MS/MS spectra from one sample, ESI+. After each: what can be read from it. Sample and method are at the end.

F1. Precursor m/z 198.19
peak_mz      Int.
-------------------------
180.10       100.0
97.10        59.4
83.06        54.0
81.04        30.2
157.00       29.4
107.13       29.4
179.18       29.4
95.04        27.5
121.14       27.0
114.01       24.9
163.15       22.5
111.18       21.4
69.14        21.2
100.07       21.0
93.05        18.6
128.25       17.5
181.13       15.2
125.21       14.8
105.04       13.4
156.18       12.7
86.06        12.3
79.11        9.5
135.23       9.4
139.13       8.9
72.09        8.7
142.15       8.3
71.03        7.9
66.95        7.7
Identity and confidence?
Tentative composition C12H24NO+. The call may need more than this one scan. It comes off at 9 s. Collision energy 35.

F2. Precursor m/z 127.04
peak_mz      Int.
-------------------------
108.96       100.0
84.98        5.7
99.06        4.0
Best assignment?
Tentative composition C6H7O3+. The call may need more than this one scan. It comes off at 35 s. Collision energy 35.

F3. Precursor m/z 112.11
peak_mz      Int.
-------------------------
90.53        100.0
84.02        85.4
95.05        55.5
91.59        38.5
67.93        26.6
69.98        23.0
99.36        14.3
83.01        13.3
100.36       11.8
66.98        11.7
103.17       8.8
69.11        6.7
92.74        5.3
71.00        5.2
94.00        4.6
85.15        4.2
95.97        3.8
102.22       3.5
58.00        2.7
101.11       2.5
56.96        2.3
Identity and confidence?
Tentative composition C7H14N+. The call may need more than this one scan. It comes off at 41 s. Collision energy 35.

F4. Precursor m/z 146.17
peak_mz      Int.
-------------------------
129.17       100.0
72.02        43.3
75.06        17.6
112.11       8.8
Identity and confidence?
Tentative composition C7H20N3+. The call may need more than this one scan. It comes off at 45 s. Collision energy 35.

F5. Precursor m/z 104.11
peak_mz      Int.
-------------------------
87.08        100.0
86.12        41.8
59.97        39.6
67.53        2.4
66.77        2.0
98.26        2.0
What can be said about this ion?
Tentative composition C5H14NO+. The call may need more than this one scan. It comes off at 53 s. Collision energy 35.

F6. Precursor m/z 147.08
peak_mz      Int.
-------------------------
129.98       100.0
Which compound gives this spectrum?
Tentative composition C5H11N2O3+. The call may need more than this one scan. It comes off at 56 s. Collision energy 35.

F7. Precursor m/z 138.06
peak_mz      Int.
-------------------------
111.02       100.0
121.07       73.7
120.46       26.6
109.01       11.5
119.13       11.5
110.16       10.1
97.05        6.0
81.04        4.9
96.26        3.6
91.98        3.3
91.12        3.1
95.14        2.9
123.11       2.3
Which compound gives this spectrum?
Tentative composition C7H8NO2+. The call may need more than this one scan. It comes off at 59 s. Collision energy 35.

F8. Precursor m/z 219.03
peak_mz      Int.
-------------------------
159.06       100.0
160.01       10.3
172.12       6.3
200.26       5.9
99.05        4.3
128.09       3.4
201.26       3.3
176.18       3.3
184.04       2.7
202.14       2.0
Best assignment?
Tentative composition C9H8NaO5+. The call may need more than this one scan. It comes off at 62 s. Collision energy 35.

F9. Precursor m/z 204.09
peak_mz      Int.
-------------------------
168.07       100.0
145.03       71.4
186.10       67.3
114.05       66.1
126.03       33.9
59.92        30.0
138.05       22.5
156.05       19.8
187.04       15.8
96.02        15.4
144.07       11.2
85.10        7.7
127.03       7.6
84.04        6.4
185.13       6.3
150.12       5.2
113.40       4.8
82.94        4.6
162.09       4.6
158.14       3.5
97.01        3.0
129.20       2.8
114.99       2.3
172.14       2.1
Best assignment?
Tentative composition C8H14NO5+. The call may need more than this one scan. It comes off at 72 s. Collision energy 35.

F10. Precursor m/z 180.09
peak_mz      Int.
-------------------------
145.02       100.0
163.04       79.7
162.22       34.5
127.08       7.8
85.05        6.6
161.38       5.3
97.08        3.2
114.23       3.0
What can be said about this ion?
Tentative composition C6H14NO5+. The call may need more than this one scan. It comes off at 75 s. Collision energy 35.

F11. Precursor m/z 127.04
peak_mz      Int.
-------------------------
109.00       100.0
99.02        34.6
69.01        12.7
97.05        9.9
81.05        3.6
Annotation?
Tentative composition C6H7O3+. The call may need more than this one scan. It comes off at 76 s. Collision energy 35.

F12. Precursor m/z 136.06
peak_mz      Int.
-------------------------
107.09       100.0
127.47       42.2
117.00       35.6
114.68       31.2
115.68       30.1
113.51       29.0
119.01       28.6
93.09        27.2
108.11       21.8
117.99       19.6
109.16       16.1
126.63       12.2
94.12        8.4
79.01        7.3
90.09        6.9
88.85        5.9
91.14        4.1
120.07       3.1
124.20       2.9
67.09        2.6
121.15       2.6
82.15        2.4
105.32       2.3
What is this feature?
Tentative composition C5H6N5+. The call may need more than this one scan. It comes off at 114 s. Collision energy 35.

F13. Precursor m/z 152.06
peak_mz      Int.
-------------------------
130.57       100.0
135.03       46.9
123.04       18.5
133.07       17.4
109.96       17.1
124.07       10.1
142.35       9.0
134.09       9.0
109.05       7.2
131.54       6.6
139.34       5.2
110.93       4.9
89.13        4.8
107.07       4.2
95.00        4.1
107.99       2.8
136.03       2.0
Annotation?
Tentative composition C5H6N5O+. The call may need more than this one scan. It comes off at 126 s. Collision energy 35.

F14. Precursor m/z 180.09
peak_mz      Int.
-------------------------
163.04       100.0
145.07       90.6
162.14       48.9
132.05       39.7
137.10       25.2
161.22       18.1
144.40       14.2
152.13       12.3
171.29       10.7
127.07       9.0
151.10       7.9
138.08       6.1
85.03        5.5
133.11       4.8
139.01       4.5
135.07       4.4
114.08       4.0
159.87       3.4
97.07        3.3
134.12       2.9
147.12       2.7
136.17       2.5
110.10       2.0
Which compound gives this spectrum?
Tentative composition C6H14NO5+. The call may need more than this one scan. It comes off at 141 s. Collision energy 35.

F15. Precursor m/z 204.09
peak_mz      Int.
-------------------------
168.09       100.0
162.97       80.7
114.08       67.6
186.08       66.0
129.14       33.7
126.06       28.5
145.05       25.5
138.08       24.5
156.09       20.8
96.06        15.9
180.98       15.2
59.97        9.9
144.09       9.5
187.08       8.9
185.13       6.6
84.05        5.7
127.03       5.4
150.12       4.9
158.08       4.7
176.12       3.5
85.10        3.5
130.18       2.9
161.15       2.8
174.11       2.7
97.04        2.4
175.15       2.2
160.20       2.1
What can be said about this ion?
Tentative composition C8H14NO5+. The call may need more than this one scan. It comes off at 142 s. Collision energy 35.

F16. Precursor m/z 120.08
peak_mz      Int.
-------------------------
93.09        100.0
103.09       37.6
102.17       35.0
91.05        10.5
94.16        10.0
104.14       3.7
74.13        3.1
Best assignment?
Tentative composition C8H10N+. The call may need more than this one scan. It comes off at 154 s. Collision energy 35.

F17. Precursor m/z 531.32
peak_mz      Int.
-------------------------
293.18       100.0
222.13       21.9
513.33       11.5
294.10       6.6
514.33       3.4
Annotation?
Tentative composition C28H43N4O6+. The call may need more than this one scan. It comes off at 170 s. Collision energy 35.
Chance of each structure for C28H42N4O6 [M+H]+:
- Kukoamine A, O=C(CCc1ccc(O)c(O)c1)NCCCNCCCCNCCCNC(=O)CCc1ccc(O)c(O)c1, p=0.52
- Kukoamine B, NCCCN(CCCCNCCCNC(=O)CCc1ccc(O)c(O)c1)C(=O)CCc1ccc(O)c(O)c1, p=0.15
- something else, p=0.33

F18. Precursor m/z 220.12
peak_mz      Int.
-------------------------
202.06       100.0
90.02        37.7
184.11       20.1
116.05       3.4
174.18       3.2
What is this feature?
Tentative composition C9H18NO5+. The call may need more than this one scan. It comes off at 173 s. Collision energy 35.

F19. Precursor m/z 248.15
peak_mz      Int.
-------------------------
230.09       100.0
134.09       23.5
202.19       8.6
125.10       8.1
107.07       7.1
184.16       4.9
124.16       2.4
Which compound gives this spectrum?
Tentative composition C11H22NO5+. The call may need more than this one scan. It comes off at 178 s. Collision energy 35.
